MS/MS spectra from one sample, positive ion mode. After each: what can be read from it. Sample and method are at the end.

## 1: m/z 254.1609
peak_list = [(52.926,5),(96.108,4),(192.200,5),(194.129,6,"C10H16N3O+"),(195.112,47,"C8H13N5O+•"),(209.957,5),(254.161,100,"C11H20N5O2+ precursor")]
-> Tentative composition C11H20N5O2+. Confidence 0.57. Eluted at 7.2 min.
Structure candidates for C11H19N5O2 [M+H]+, most likely first: Verpacamide A, NC(N)=NCCCC1NC(=O)C2CCCN2C1=O: 0.42 | something else: 0.58

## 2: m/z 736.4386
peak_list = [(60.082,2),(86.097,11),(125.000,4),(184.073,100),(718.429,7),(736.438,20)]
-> Formula candidates: C36H67NO12P+ 0.90. Top candidate: [M+H]+ of C36H66NO12P. Assuming C36H67NO12P+: fragment formulas: 718.429 C36H65NO11P+, 86.097 C5H12N+. Eluted at 6.7 min.

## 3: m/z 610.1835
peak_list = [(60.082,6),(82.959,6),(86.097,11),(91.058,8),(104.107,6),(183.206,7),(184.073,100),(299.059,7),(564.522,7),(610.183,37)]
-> Fragments with one fitting formula: 104.107 C5H14NO+, 86.097 C5H12N+, 60.082 C3H10N+. Eluted at 6.1 min.

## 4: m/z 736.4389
peak_list = [(60.082,2),(86.097,11,"C5H12N+"),(104.107,2),(125.000,4),(184.073,100),(718.429,5),(736.439,21,"C36H67NO12P+ precursor")]
-> Tentative composition C36H67NO12P+. This ion alone may not settle the call. Confidence 0.62. Eluted at 7.2 min.

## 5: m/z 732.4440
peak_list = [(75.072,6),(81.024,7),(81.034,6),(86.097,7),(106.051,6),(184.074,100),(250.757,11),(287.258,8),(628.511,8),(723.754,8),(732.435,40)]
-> Fragments with one fitting formula: 86.097 C5H12N+, 81.034 C5H5O+. Formula candidates: C42H63NNaO8+ 0.12. Eluted at 7.0 min.

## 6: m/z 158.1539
peak_list = [(60.073,2),(72.034,12),(102.092,28,"C5H12NO+"),(107.042,2),(158.154,100,"C9H20NO+ precursor")]
-> Likely formula C9H19NO ([M+H]+, ion C9H20NO+). Confidence 0.90. Eluted at 7.0 min.

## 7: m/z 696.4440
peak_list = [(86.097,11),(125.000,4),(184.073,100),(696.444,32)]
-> Fragments with one fitting formula: 86.097 C5H12N+. Formula candidates: C34H67NO11P+ 0.74; C39H63NNaO8+ 0.11. Top candidate: [M+H]+ of C34H66NO11P. Eluted at 5.8 min.

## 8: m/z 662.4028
peak_list = [(86.097,8,"C5H12N+"),(125.000,2),(184.073,100),(185.078,2),(605.871,2),(644.392,2),(662.403,33,"C33H61NO10P+ precursor")]
-> Likely formula C33H60NO10P ([M+H]+, ion C33H61NO10P+). Likely class: Glycerophospholipids. Confidence 0.89. Eluted at 7.2 min.

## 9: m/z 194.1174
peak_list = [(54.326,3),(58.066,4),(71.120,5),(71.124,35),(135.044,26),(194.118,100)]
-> Ion formula C11H16NO2+; adduct and structure open. Eluted at 5.6 min.

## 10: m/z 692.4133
peak_list = [(86.097,11,"C5H12N+"),(125.000,5),(184.073,100),(674.402,12),(692.413,24,"C34H63NO11P+ precursor")]
-> Likely formula C34H62NO11P ([M+H]+, ion C34H63NO11P+). Likely class: Glycerophospholipids. Confidence 0.88. Eluted at 6.2 min.

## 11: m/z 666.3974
peak_list = [(60.082,3),(86.097,12,"C5H12N+"),(104.108,2),(125.001,2),(184.073,100),(185.077,2),(666.397,45,"C32H61NO11P+ precursor")]
-> Likely the lipid PC 24:2;O3 (C32H60NO11P, [M+H]+). Confidence 0.86. Eluted at 6.3 min.

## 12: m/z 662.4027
peak_list = [(54.994,2),(60.082,2),(86.097,15,"C5H12N+"),(116.956,3),(125.000,6),(184.073,100),(218.854,3),(224.258,3),(271.795,3),(273.859,3),(289.309,3),(357.943,4),(662.406,26,"C33H61NO10P+ precursor")]
-> Tentative composition C33H61NO10P+. Eluted at 6.1 min.

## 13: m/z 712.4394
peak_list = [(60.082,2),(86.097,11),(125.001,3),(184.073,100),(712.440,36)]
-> Fragments with one fitting formula: 86.097 C5H12N+. Formula candidates: C34H67NO12P+ 0.65; C39H63NNaO9+ 0.13. Eluted at 6.8 min.

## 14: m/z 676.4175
peak_list = [(86.097,13,"C5H12N+"),(125.000,3),(184.073,100),(658.404,11),(676.417,30,"C34H63NO10P+ precursor")]
-> Likely the lipid PC 26:3;O2 (C34H62NO10P, [M+H]+). Confidence 0.86. Eluted at 6.7 min.

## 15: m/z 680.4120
peak_list = [(86.097,13,"C5H12N+"),(125.000,3),(184.073,100),(185.077,9),(187.229,2),(382.730,2),(400.066,2),(554.478,2),(662.408,8,"C33H61NO10P+"),(680.413,22,"C33H63NO11P+ precursor")]
-> Tentative composition C33H63NO11P+. Confidence 0.58. Eluted at 6.8 min.

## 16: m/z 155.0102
peak_list = [(71.112,6),(72.226,28),(90.279,6),(98.985,100,"H4O4P+"),(99.716,6),(101.712,5),(109.102,6),(125.714,5),(152.680,6),(155.010,13,"C3H8O5P+ precursor")]
-> Ion formula C3H8O5P+; adduct and structure open. Confidence 0.99. Eluted at 6.9 min.
Structure candidates, most likely first: Glycerol 3-phosphate, O=P(O)(O)OCC(O)CO as [M+H-H2O]+: 0.30 | hydroxyacetone phosphate, CC(=O)COP(=O)(O)O as [M+H]+: 0.04 | something else: 0.66

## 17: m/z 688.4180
peak_list = [(60.082,2),(86.097,10,"C5H12N+"),(125.000,4),(184.073,100),(688.419,38,"C35H63NO10P+ precursor")]
-> Likely formula C35H62NO10P ([M+H]+, ion C35H63NO10P+). Confidence 0.86. Eluted at 6.7 min.

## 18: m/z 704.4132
peak_list = [(60.082,3),(86.097,11,"C5H12N+"),(104.107,2),(125.000,4),(184.073,100),(704.413,45,"C35H63NO11P+ precursor")]
-> Tentative composition C35H63NO11P+. Eluted at 6.6 min.

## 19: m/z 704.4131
peak_list = [(60.082,2),(86.097,11,"C5H12N+"),(125.000,4),(184.073,100),(704.413,42,"C35H63NO11P+ precursor")]
-> Tentative composition C35H63NO11P+. Eluted at 7.0 min.

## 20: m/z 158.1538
peak_list = [(59.268,2),(70.922,2),(71.393,19),(72.285,2),(96.719,2),(102.092,26,"C5H12NO+"),(158.154,100,"C9H20NO+ precursor")]
-> Likely formula C9H19NO ([M+H]+, ion C9H20NO+). A better scan would help confirm this. Confidence 0.88. Eluted at 6.1 min.

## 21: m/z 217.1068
peak_list = [(55.055,5,"C4H7+"),(83.050,7,"C5H7O+"),(85.065,2),(89.060,13,"C4H9O2+"),(101.060,11,"C5H9O2+"),(111.044,54,"C6H7O2+"),(127.075,2),(129.055,19,"C6H9O3+"),(155.070,94,"C8H11O3+"),(173.081,100,"C8H13O4+"),(199.096,10),(217.107,99,"C10H17O5+ precursor")]
-> Tentatively Lactone G (AA-DEG), O=C1CCCCC(=O)OCCOCCO1 (C10H16O5, [M+H]+). Confidence 0.62. Eluted at 5.7 min.
Structure candidates for C10H16O5 [M+H]+, most likely first: Lactone G (AA-DEG), O=C1CCCCC(=O)OCCOCCO1: 0.62 | something else: 0.38

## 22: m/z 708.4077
peak_list = [(60.081,2),(86.097,11,"C5H12N+"),(125.000,4),(184.073,100),(185.077,4),(674.403,2),(690.407,5),(708.412,27,"C34H63NO12P+ precursor")]
-> Tentatively the lipid PC 26:3;O4 (C34H62NO12P, [M+H]+). Confidence 0.68. Eluted at 6.1 min.

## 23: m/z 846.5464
peak_list = [(71.096,6),(71.101,5),(86.097,14,"C5H12N+"),(125.000,5),(184.073,100),(828.532,2),(846.539,17)]
-> Tentatively the lipid PC 36:4;O4 (C44H80NO12P, [M+H]+). Confidence 0.50. Eluted at 7.1 min.

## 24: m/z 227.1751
peak_list = [(69.949,6),(71.039,39),(71.044,44),(100.113,100,"C6H14N+"),(209.165,35,"C12H21N2O+"),(227.176,84,"C12H23N2O2+ precursor")]
-> Likely formula C12H22N2O2 ([M+H]+, ion C12H23N2O2+). Confidence 0.83. Eluted at 5.6 min.

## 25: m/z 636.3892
peak_list = [(86.097,15,"C5H12N+"),(125.000,4),(151.856,2),(184.073,100),(185.077,4),(186.857,2),(227.851,2),(355.156,2),(372.242,2),(536.044,3),(552.242,3),(600.081,3),(636.385,14,"C31H59NO10P+ precursor")]
-> Tentative composition C31H59NO10P+. Eluted at 5.9 min.

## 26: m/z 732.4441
peak_list = [(60.082,3),(86.097,11,"C5H12N+"),(104.108,2),(125.000,4),(184.073,100),(714.436,3),(732.442,27,"C37H67NO11P+ precursor")]
-> Tentative composition C37H67NO11P+. Confidence 0.65. Eluted at 6.3 min.

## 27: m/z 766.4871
peak_list = [(86.097,13,"C5H12N+"),(125.000,6),(184.073,100),(185.078,4),(766.478,16)]
-> Tentative composition C38H73NO12P+. Confidence 0.66. Eluted at 6.3 min.
Structure candidates, most likely first: CCCCCCCCCCOC(=O)CCCC(=O)OCC(COP(=O)([O-])OCC[N+](C)(C)C)OC(=O)CCCC(=O)OCCCCCCCCCC as [M+H]+: 0.17 | CCCCCCCOC(=O)CCCCCCC(=O)OCC(COP(=O)(O)OCC[N+](C)(C)C)OC(=O)CCCCCCC(=O)OCCCCCCC as [M]+: 0.09 | something else: 0.74

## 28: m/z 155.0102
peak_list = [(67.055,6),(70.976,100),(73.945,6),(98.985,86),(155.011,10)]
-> Likely formula C3H7O5P ([M+H]+, ion C3H8O5P+). Much of the strong signal is not assigned to this ion. Eluted at 5.9 min.

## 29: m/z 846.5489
peak_list = [(86.097,14,"C5H12N+"),(125.000,5),(184.073,100),(828.531,2),(846.545,16,"C44H81NO12P+ precursor")]
-> Tentative composition C44H81NO12P+. Confidence 0.51. Eluted at 6.6 min.

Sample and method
Mass spectrometer: Q Exactive
Preparation in this study: Mouse whole brain chloroform lipid extract diluted 3x; reverse phase LC, Q Exactive, positive electrospray, MS/MS with inclusion list at several collision energies.
Sample: run type: standard; method: reverse phase LC, Q Exactive, positive mode; material: lipid standard mix
Title: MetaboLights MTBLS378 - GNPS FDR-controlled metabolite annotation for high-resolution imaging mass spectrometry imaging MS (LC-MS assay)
Tags: GNPS Metabolomics MetaboLights
